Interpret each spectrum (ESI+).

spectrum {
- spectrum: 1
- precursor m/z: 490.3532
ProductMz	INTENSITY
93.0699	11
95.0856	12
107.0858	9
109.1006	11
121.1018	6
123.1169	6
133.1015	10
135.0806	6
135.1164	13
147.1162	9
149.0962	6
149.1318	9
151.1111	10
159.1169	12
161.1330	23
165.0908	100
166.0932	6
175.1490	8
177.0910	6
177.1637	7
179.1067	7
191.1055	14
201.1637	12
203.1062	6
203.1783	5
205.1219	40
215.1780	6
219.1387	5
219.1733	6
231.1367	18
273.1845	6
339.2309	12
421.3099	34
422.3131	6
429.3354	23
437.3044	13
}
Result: C29H48NO5+; most likely C29H44O5 as [M+NH4]+. No structure assigned. Eluted at 9.6 min.
Peak formulas, by exact mass: 93.0699 C7H9+; 95.0856 C7H11+; 107.0858 C8H11+; 109.1006 C8H13+; 135.0806 C9H11O+; 149.0962 C10H13O+; 151.1111 C10H15O+; 165.0908 C10H13O2+; 177.0910 C11H13O2+; 177.1637 C13H21+; 179.1067 C11H15O2+; 201.1637 C15H21+; 203.1062 C13H15O2+; 205.1219 C13H17O2+; 219.1387 C14H19O2+; 219.1733 C15H23O+; 273.1845 C18H25O2+; 429.3354 C28H45O3+ (loss of CH3NO2); 437.3044 C29H41O3+ (loss of 2 H2O + NH3)

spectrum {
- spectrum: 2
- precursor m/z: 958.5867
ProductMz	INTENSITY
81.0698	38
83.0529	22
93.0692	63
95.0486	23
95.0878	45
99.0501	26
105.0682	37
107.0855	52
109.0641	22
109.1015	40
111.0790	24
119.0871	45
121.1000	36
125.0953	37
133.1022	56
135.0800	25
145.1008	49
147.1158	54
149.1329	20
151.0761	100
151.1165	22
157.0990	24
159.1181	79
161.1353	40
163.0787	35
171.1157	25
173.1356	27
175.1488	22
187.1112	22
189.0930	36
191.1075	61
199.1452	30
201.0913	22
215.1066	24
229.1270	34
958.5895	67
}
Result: Tentative composition C53H84NO14+. A better scan would help confirm this. Eluted at 9.5 min.

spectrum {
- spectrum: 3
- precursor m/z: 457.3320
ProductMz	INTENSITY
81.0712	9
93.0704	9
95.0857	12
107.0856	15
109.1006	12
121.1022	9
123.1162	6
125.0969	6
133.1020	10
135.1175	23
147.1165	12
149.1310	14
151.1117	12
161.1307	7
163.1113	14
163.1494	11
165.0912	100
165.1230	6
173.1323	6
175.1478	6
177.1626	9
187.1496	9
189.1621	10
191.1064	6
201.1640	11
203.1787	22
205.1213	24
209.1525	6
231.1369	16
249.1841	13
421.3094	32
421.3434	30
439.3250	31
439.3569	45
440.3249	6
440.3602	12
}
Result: C29H45O4+; most likely C29H44O4 as [M+H]+. No structure assigned. Eluted at 9.5 min.
Peak formulas, by exact mass: 93.0704 C7H9+; 95.0857 C7H11+; 107.0856 C8H11+; 109.1006 C8H13+; 125.0969 C8H13O+; 151.1117 C10H15O+; 163.1113 C11H15O+; 165.0912 C10H13O2+; 173.1323 C13H17+; 191.1064 C12H15O2+; 201.1640 C15H21+; 205.1213 C13H17O2+; 231.1369 C15H19O2+; 249.1841 C16H25O2+; 421.3094 C29H41O2+ (loss of 2 H2O)

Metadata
Source given for the study: eudicotyledons
Mass spectrometer: Maxis II q-TOF
Preparation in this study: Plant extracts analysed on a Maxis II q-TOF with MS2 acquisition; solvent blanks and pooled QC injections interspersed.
Study design: Untargeted LC-MS/MS profiling of various Euphorbia species and plant parts (stems, trunks, pools) with QC and solvent blank runs. The design compares species, with no intervention.
Title: Various plant parts
MassIVE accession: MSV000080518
